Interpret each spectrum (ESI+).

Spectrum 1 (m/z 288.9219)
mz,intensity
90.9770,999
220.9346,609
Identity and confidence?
Reads as inorganic or metal-containing ion. Elutes at 548 s. Energy setting: 40.

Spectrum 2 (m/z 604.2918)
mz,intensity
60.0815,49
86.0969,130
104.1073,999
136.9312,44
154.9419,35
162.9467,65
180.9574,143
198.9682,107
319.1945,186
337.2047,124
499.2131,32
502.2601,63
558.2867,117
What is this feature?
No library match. No confident formula. Losses from the precursor: CH2O2 to 558.2867. Fragments with one fitting formula: 104.1073 C5H14NO+, 86.0969 C5H12N+. Often a marker: 104.1073 (choline); isomers are possible. Elutes at 549 s. Energy setting: 40.

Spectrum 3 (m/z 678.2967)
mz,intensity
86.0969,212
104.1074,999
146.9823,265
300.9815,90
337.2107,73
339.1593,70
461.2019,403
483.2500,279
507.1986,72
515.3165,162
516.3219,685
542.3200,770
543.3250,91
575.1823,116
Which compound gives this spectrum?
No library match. No confident formula. Fragments with one fitting formula: 104.1074 C5H14NO+, 86.0969 C5H12N+. Often a marker: 104.1074 (choline), 86.0969 (leucine or isoleucine immonium); isomers are possible. Elutes at 550 s. Energy setting: 40.

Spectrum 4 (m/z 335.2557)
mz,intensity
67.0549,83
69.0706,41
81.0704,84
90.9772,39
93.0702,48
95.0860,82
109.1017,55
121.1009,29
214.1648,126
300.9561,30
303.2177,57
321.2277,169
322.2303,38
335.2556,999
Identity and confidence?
Composition C19H36NaO3+; not identified further. This ion alone may not settle the call. Elutes at 544 s. Energy setting: 40.
Fragment ions: 67.0549 C5H7+; 69.0706 C5H9+; 81.0704 C6H9+; 93.0702 C7H9+; 95.0860 C7H11+; 109.1017 C8H13+; 121.1009 C9H13+; 335.2556 precursor

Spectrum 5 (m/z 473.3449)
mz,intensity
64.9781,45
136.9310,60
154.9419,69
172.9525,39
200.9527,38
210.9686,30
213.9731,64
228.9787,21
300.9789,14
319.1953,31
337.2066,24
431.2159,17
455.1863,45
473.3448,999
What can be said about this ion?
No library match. No confident formula. Elutes at 547 s. Energy setting: 40.

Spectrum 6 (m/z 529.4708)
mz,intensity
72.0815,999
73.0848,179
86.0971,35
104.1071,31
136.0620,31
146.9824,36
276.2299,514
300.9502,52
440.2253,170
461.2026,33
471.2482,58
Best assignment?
A weak lead: FA 16:1 amide, C16H31NO, [2M+Na]+. This ion alone may not settle the call. Elutes at 547 s. Energy setting: 40.
Fragment ions: 72.0815 C4H10N+; 276.2299 C16H31NNaO+

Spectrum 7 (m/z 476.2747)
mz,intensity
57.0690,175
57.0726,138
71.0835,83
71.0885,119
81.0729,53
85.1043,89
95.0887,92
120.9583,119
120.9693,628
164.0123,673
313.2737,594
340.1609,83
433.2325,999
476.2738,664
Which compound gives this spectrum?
A weak lead: LPE 16:0, C21H44NO7P, [M+Na]+. This ion alone may not settle the call. Elutes at 547 s. Energy setting: 40.
Fragment ions: 120.9693 C2H2O4P+; 313.2737 C19H37O3+; 433.2325 C19H39NaO7P+ (loss of C2H5N); 476.2738 precursor

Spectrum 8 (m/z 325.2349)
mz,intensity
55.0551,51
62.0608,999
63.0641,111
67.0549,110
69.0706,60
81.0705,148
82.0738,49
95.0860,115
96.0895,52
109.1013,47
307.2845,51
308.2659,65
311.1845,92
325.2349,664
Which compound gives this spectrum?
Composition C17H34NaO4+; not identified further. This ion alone may not settle the call. The spectrum may be mixed. Elutes at 548 s. Energy setting: 40.

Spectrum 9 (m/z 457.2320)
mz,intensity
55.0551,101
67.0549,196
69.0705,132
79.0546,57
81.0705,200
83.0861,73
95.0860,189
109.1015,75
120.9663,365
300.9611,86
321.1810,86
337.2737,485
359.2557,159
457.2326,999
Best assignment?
Composition C21H39NaO7P+; not identified further. Likely class: Glycerophospholipids. Elutes at 550 s. Energy setting: 40.
Fragment ions: 55.0551 C4H7+; 67.0549 C5H7+; 69.0705 C5H9+; 79.0546 C6H7+; 81.0705 C6H9+; 83.0861 C6H11+; 95.0860 C7H11+; 109.1015 C8H13+; 321.1810 C13H31NaO5P+; 359.2557 C21H36NaO3+ (loss of H3PO4); 457.2326 precursor

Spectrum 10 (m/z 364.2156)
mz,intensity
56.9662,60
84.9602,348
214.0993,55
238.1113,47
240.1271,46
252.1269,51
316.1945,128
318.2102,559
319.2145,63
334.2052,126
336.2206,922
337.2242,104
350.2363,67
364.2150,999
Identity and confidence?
Probably not a sample metabolite as such: calcium adduct ion, CaC16H37N2O2Cl+. Elutes at 551 s. Energy setting: 40.

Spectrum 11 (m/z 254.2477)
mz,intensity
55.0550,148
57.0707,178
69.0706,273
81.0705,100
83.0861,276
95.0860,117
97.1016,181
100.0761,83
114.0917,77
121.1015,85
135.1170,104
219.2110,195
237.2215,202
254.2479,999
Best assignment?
Likely formula C16H31NO ([M+H]+, ion C16H32NO+). Elutes at 547 s. Energy setting: 40.
Fragment ions: 55.0550 C4H7+; 57.0707 C4H9+; 69.0706 C5H9+; 81.0705 C6H9+; 83.0861 C6H11+; 95.0860 C7H11+; 97.1016 C7H13+; 100.0761 C5H10NO+; 114.0917 C6H12NO+; 121.1015 C9H13+; 135.1170 C10H15+; 219.2110 C16H27+ (loss of H2O + NH3); 237.2215 C16H29O+ (loss of NH3); 254.2479 precursor

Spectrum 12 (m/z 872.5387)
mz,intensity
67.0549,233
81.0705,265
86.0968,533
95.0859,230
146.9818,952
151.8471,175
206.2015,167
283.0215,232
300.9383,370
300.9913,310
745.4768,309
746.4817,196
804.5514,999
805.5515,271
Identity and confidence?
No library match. No confident formula. Fragments with one fitting formula: 95.0859 C7H11+, 86.0968 C5H12N+, 81.0705 C6H9+, 67.0549 C5H7+. Often a marker: 86.0968 (leucine or isoleucine immonium); isomers are possible. Elutes at 550 s. Energy setting: 40.

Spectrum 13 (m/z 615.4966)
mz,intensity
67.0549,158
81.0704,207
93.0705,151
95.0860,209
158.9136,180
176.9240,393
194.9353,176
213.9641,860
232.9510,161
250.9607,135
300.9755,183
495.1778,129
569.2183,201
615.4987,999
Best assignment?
Composition C39H67O5+; not identified further. This scan alone may not settle the call. The spectrum may be mixed. Elutes at 548 s. Energy setting: 40.

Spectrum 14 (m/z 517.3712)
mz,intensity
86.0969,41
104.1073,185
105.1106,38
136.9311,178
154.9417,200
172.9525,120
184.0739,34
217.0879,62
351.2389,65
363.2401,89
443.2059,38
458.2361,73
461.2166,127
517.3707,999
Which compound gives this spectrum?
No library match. No confident formula. Fragments with one fitting formula: 104.1073 C5H14NO+, 86.0969 C5H12N+. Often a marker: 104.1073 (choline); isomers are possible. The spectrum may be mixed. Elutes at 547 s. Energy setting: 40.

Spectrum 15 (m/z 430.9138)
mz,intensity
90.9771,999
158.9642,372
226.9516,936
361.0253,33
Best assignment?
Probably not a sample metabolite as such: salt cluster ion, C6H6O12Na7+. Elutes at 546 s. Energy setting: 40.

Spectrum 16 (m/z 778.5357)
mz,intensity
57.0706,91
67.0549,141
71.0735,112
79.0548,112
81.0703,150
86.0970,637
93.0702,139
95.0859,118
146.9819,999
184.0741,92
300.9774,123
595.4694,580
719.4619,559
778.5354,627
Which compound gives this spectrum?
Likely formula C42H78NO8P ([M+Na]+, ion C42H78NNaO8P+). Elutes at 549 s. Energy setting: 40.
Fragment ions: 57.0706 C4H9+; 67.0549 C5H7+; 79.0548 C6H7+; 81.0703 C6H9+; 86.0970 C5H12N+; 93.0702 C7H9+; 95.0859 C7H11+; 146.9819 C2H5NaO4P+; 719.4619 C39H69NaO8P+ (loss of C3H9N); 778.5354 precursor

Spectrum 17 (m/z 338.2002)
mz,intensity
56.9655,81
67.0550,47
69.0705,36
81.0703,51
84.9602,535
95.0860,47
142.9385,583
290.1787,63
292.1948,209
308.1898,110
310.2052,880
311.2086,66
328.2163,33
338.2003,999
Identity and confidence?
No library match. No confident formula. Losses from the precursor: CO to 310.2052, CH2O to 308.1898, CH2O2 to 292.1948. Fragments with one fitting formula: 95.0860 C7H11+, 81.0703 C6H9+, 67.0550 C5H7+. Elutes at 547 s. Energy setting: 40.

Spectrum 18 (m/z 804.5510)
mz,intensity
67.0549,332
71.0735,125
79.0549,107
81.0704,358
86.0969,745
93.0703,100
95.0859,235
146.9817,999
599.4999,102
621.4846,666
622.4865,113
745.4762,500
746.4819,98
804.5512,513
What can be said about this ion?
A weak lead: PC 36:4, C44H80NO8P, [M+Na]+. Elutes at 545 s. Energy setting: 40.
Fragment ions: 67.0549 C5H7+; 79.0549 C6H7+; 81.0704 C6H9+; 86.0969 C5H12N+; 93.0703 C7H9+; 95.0859 C7H11+; 146.9817 C2H5NaO4P+; 804.5512 precursor

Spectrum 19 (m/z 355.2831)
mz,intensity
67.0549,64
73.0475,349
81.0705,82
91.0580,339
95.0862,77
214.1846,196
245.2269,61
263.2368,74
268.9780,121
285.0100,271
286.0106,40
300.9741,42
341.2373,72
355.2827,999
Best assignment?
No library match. No confident formula. Fragments with one fitting formula: 95.0862 C7H11+, 81.0705 C6H9+, 67.0549 C5H7+. Elutes at 549 s. Energy setting: 40.

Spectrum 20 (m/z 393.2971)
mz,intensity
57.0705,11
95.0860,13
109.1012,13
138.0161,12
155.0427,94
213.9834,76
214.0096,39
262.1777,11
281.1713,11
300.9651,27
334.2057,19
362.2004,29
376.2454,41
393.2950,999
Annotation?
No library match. No confident formula. Fragments with one fitting formula: 109.1012 C8H13+, 95.0860 C7H11+, 57.0705 C4H9+. Elutes at 547 s. Energy setting: 40.

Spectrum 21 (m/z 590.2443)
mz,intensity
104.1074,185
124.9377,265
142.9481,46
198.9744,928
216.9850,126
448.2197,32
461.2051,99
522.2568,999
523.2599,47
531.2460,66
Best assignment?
Best ion formula, uncertain: C26H40NO14+. Elutes at 548 s. Energy setting: 40.
Fragment ions: 104.1074 C5H14NO+; 531.2460 C25H39O12+ (loss of CHNO2)

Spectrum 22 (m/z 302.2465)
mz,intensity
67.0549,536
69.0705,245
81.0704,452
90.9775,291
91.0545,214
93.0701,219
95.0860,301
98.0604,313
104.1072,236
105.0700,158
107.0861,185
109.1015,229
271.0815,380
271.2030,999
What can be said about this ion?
A weak lead: FA 18:2 amide, C18H33NO, [M+Na]+. This ion alone may not settle the call. Elutes at 549 s. Energy setting: 40.
Fragment ions: 67.0549 C5H7+; 69.0705 C5H9+; 81.0704 C6H9+; 91.0545 C7H7+; 93.0701 C7H9+; 95.0860 C7H11+; 98.0604 C5H8NO+; 104.1072 C5H14NO+; 105.0700 C8H9+; 107.0861 C8H11+; 109.1015 C8H13+; 271.2030 C17H28NaO+ (loss of CH5N)

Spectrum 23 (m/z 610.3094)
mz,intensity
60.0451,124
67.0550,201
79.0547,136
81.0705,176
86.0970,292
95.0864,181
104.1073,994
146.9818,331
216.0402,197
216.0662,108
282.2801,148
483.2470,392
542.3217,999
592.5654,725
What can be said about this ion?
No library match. No confident formula. Fragments with one fitting formula: 104.1073 C5H14NO+, 95.0864 C7H11+, 86.0970 C5H12N+, 81.0705 C6H9+, 79.0547 C6H7+, 67.0550 C5H7+, 60.0451 C2H6NO+. Often a marker: 104.1073 (choline), 86.0970 (leucine or isoleucine immonium); isomers are possible. Elutes at 549 s. Energy setting: 40.

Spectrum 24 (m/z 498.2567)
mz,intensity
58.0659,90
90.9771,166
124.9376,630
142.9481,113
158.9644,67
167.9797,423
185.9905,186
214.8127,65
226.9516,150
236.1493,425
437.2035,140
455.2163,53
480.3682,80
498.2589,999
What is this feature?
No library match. No confident formula. Fragments with one fitting formula: 58.0659 C3H8N+. The spectrum may be mixed. Elutes at 547 s. Energy setting: 40.

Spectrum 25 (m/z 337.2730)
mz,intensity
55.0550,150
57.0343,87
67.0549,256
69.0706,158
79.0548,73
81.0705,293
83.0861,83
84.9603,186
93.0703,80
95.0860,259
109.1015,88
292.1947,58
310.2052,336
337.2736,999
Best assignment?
Composition C21H37O3+; not identified further. Elutes at 550 s. Energy setting: 40.
Fragment ions: 55.0550 C4H7+; 57.0343 C3H5O+; 67.0549 C5H7+; 69.0706 C5H9+; 79.0548 C6H7+; 81.0705 C6H9+; 83.0861 C6H11+; 93.0703 C7H9+; 95.0860 C7H11+; 109.1015 C8H13+; 337.2736 precursor

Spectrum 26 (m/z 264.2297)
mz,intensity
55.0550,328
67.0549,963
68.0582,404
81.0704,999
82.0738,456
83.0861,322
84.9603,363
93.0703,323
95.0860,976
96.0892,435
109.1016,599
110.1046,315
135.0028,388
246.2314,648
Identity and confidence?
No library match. No confident formula. Fragments with one fitting formula: 83.0861 C6H11+, 55.0550 C4H7+. Elutes at 547 s. Energy setting: 40.

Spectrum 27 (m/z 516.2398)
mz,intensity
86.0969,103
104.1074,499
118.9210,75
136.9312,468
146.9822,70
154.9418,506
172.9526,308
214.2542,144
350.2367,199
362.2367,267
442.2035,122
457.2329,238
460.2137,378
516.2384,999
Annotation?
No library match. No confident formula. Fragments with one fitting formula: 104.1074 C5H14NO+, 86.0969 C5H12N+. Often a marker: 104.1074 (choline), 86.0969 (leucine or isoleucine immonium); isomers are possible. Elutes at 549 s. Energy setting: 40.

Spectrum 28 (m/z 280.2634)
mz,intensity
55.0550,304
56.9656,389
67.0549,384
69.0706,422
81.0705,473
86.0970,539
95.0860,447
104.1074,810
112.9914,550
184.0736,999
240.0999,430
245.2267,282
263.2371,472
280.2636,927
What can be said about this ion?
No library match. No confident formula. Losses from the precursor: NH3 to 263.2371. Fragments with one fitting formula: 104.1074 C5H14NO+, 95.0860 C7H11+, 86.0970 C5H12N+, 81.0705 C6H9+, 69.0706 C5H9+, 67.0549 C5H7+, 55.0550 C4H7+. Often a marker: 104.1074 (choline); isomers are possible. The spectrum may be mixed. Elutes at 550 s. Energy setting: 40.

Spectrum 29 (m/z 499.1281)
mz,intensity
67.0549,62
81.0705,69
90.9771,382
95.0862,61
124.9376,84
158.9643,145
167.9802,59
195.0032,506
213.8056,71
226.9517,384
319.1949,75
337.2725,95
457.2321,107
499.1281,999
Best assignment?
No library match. No confident formula. Fragments with one fitting formula: 95.0862 C7H11+, 81.0705 C6H9+, 67.0549 C5H7+. The spectrum may be mixed. Elutes at 545 s. Energy setting: 40.

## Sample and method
Source: Triticum aestivum
Instrument: Thermo Q Exactive HF-X Orbitrap
Extract: 80% methanol
Material: grain
Strain: Zhoumai 22
Method: positive polarity, C18
Run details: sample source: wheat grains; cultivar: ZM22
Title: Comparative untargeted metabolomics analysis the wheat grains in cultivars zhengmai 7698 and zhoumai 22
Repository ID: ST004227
